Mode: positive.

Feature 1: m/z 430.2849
strong (>30%): 219.1738 [C15H23O+] 212.1177 [C13H14N3+]
medium (5-30%): 220.1773 213.1211 430.2846 [C28H36N3O+ (precursor)]
ID: Ion formula probably C28H36N3O+. Retention 42.9 min.
Candidates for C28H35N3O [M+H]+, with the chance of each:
CC(C)(C)c1cc(CNC(=Nc2ccccc2)Nc2ccccc2)cc(C(C)(C)C)c1O (in silico) 0.13
something else 0.87

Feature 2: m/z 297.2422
strong (>30%): 232.9278 81.0702 [C6H9+] 99.0807 [C6H11O+] 256.2632 95.0858 [C7H11+] 133.0649 [C9H9O+] 265.1214 57.0706 [C4H9+] 250.9378 88.0220 214.9169 109.1012 [C8H13+] 84.9601
medium (5-30%): 71.0860 [C5H11+]
ID: Composition C18H33O3+; not identified further. Retention 43.0 min.

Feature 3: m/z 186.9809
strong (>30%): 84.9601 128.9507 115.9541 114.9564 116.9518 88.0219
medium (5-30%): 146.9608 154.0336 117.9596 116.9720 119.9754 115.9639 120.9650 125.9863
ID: Reads as inorganic or metal-containing ion. Retention 42.8 min.

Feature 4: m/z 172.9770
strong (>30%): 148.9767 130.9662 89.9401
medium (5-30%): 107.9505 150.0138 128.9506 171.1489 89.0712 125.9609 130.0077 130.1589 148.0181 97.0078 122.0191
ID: Reads as inorganic or metal-containing ion. Retention 43.0 min.

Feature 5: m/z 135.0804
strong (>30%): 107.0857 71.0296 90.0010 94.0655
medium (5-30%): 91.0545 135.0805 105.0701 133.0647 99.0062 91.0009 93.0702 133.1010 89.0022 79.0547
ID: C9H11O+; most likely C9H10O as [M+H]+. No structure assigned. Retention 43.0 min.

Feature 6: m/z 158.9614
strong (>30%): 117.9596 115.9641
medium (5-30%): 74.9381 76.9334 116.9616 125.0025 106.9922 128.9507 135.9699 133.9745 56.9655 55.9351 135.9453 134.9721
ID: Reads as inorganic or metal-containing ion. Retention 43.0 min.

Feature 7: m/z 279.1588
strong (>30%): 149.0231 [C8H5O3+]
medium (5-30%): 135.0803 [C9H11O+] 57.0706 [C4H9+] 219.1740 192.9109 95.0858 [C7H11+] 81.0703 [C6H9+] 107.0857 [C8H11+] 249.0906 235.1692 [C15H23O2+ (loss of CO2)] 69.0340 [C4H5O+] 174.9002 109.1012 [C8H13+] 150.0265
ID: C16H23O4+; most likely C16H22O4 as [M+H]+. No structure assigned. Retention 43.0 min.
Candidates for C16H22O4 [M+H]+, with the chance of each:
Dibutyl phthalate, CCCCOC(=O)c1ccccc1C(=O)OCCCC 0.16
CC(=O)OCc1c(C)c(C)c(C)c(C)c1COC(C)=O 0.04
CC(=O)OCc1c(C)c(C)c(COC(C)=O)c(C)c1C 0.03
something else 0.77

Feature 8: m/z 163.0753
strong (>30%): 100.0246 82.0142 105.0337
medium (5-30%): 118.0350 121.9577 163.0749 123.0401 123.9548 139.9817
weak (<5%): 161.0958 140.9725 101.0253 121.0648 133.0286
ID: Ion formula probably C10H11O2+. This spectrum alone may not be enough to confirm it. Much of the strong signal is not assigned to this ion. Retention 42.9 min.

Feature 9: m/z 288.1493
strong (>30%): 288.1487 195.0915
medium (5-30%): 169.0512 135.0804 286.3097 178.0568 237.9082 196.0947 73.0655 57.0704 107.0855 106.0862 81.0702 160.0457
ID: [M+H]+ of C19H17N3; best candidate, uncertain: C.I. Basic Red 9, N=C1C=CC(=C(c2ccc(N)cc2)c2ccc(N)cc2)C=C1. Retention 42.9 min.

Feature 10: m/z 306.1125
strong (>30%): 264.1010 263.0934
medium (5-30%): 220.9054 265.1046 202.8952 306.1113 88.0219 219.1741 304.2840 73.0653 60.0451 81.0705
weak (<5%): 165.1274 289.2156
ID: Composition C19H16NO3+; not identified further. Retention 42.9 min.

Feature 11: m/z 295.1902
strong (>30%): 57.0705 [C4H9+] 85.0288 [C4H5O2+] 221.1166 [C13H17O3+ (loss of C4H10O)] 232.9276 231.0838 265.1216 101.0235 [C4H5O3+]
medium (5-30%): 95.0858 [C7H11+] 240.0889 193.1218 [C12H17O2+] 175.1116 [C12H15O+] 83.0496 [C5H7O+] 69.0704 [C5H9+] 83.0860 [C6H11+]
ID: C17H27O4+; most likely C17H26O4 as [M+H]+. No structure assigned. Retention 42.9 min.

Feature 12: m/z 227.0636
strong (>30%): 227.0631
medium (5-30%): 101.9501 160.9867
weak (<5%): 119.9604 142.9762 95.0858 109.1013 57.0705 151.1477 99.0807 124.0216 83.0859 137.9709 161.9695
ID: No formula scored well. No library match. Retention 42.9 min.

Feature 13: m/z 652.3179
strong (>30%): 69.0341 [C4H5O+] 155.0700 [C8H11O3+]
medium (5-30%): 219.1740 [C15H23O+] 87.0445 [C4H7O2+] 220.1774 119.0857 [C9H11+]
weak (<5%): 173.0803 [C8H13O4+] 70.0373
ID: C29H50NO15+; most likely C29H46O15 as [M+NH4]+. No structure assigned. Class: Carboxylic acids and derivatives. Retention 43.0 min.
Candidates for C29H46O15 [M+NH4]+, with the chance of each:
COC(=O)CC(C)OC(=O)CC(C)OC(=O)CC(C)OC(=O)CC(C)OC(=O)CC(C)OC(=O)CC(C)OC(=O)CC(C)O (in silico) 0.17
something else 0.83

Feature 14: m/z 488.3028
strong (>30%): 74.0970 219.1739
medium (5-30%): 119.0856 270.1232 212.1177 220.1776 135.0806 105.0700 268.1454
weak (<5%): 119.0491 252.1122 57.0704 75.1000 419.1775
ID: Fragments with one fitting formula: 135.0806 C9H11O+, 119.0856 C9H11+, 105.0700 C8H9+, 74.0970 C4H12N+. No formula scored well. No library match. Retention 43.0 min.

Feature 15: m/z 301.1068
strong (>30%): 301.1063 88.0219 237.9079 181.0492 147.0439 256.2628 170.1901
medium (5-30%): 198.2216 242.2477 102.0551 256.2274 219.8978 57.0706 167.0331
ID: Fragments with one fitting formula: 102.0551 C4H8NO2+. No formula scored well. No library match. Retention 42.9 min.

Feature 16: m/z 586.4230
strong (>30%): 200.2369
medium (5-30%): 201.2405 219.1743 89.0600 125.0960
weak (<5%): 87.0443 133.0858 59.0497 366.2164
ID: Fragments with one fitting formula: 125.0960 C8H13O+, 89.0600 C4H9O2+. No formula scored well. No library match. Retention 42.8 min.

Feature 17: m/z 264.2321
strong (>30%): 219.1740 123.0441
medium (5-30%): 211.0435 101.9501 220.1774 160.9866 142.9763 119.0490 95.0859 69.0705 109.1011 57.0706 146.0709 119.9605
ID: Composition C17H30NO+; not identified further. Much of the strong signal is not assigned to this ion. Retention 42.9 min.

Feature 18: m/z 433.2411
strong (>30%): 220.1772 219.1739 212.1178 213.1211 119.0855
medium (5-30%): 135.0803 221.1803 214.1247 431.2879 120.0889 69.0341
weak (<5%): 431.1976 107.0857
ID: Fragments with one fitting formula: 135.0803 C9H11O+, 119.0855 C9H11+. No formula scored well. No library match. Retention 43.0 min.

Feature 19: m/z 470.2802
strong (>30%): 470.2794 [C30H36N3O2+ (precursor)] 260.1639 [C16H22NO2+] 219.1740 [C15H23O+]
medium (5-30%): 212.1179 [C13H14N3+] 89.0603 211.0268 414.2164 252.1126 [C15H14N3O+] 254.1276 133.0856 248.2006 [C16H26NO+] 192.1380 [C12H18NO+] 105.0699 [C8H9+]
weak (<5%): 143.0015
ID: Ion formula probably C30H36N3O2+. Retention 43.0 min.

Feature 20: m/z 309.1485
strong (>30%): 119.0492 [C8H7O+] 220.9056
medium (5-30%): 202.8950 195.1377 72.0449 57.0705 [C4H9+] 212.1180 95.0857 [C7H11+] 109.1014 [C8H13+] 254.1195 86.0968 69.0703 [C5H9+] 81.0703 [C6H9+] 120.0523
ID: Ion formula probably C20H21O3+. Retention 42.8 min.

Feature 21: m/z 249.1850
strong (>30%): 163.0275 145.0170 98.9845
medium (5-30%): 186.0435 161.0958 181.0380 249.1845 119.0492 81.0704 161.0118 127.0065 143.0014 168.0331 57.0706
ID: Fragments with one fitting formula: 161.0958 C11H13O+, 81.0704 C6H9+. No formula scored well. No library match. Retention 42.8 min.

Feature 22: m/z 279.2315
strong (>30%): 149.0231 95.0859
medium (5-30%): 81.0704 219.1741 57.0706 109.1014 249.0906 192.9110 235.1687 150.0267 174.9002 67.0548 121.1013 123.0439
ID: Fragments with one fitting formula: 123.0439 C7H7O2+, 121.1013 C9H13+, 109.1014 C8H13+, 95.0859 C7H11+, 81.0704 C6H9+. No formula scored well. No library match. Retention 42.9 min.

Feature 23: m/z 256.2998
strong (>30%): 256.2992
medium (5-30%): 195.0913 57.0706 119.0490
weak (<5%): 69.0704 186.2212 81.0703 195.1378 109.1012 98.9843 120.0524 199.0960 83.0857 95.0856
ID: Ion formula probably C17H38N+. Retention 42.9 min.

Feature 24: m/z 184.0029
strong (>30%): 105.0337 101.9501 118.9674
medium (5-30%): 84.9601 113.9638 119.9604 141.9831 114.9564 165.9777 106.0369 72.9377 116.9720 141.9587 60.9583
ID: Reads as inorganic or metal-containing ion. Retention 42.8 min.

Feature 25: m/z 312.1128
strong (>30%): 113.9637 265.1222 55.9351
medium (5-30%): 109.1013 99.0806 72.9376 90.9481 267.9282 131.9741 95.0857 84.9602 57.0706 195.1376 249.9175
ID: Probably not a sample metabolite as such: iron adduct ion, FeC13H24N2O3+. Retention 42.9 min.

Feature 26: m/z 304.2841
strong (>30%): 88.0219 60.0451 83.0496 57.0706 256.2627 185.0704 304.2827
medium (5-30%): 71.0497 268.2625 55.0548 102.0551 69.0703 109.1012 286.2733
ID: Losses from the precursor: H2O to 286.2733, 2 H2O to 268.2625. Fragments with one fitting formula: 102.0551 C4H8NO2+, 83.0496 C5H7O+, 71.0497 C4H7O+, 69.0703 C5H9+. No formula scored well. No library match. Retention 42.7 min.

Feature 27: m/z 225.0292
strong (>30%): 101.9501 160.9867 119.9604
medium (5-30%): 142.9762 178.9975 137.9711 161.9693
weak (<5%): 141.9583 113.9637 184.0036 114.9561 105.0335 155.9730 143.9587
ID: Reads as inorganic or metal-containing ion. Retention 42.7 min.

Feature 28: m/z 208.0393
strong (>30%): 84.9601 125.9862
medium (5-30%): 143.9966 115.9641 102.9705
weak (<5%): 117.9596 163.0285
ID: Probably not a sample metabolite as such: calcium adduct ion, CaC7H10N3O2+. Retention 43.0 min.

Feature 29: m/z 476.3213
strong (>30%): 95.0858 [C7H11+] 279.2311 81.0703 [C6H9+] 109.1013 [C8H13+] 89.0600 [C4H9O2+] 219.1728 123.1166 [C9H15+]
medium (5-30%): 212.1175 261.2206 67.0547 [C5H7+] 135.1166 [C10H15+] 121.1009 [C9H13+] 105.0699 [C8H9+] 133.0857 [C6H13O3+]
ID: C24H46NO8+; most likely C24H42O8 as [M+NH4]+. No structure assigned. Retention 42.9 min.

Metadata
Source: Nelumbo nucifera
Instrument: Q Exactive
Study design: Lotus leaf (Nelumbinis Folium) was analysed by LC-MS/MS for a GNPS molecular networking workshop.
Sample: method: Q Exactive; material: leaf
Study: Workshop molecular network
MassIVE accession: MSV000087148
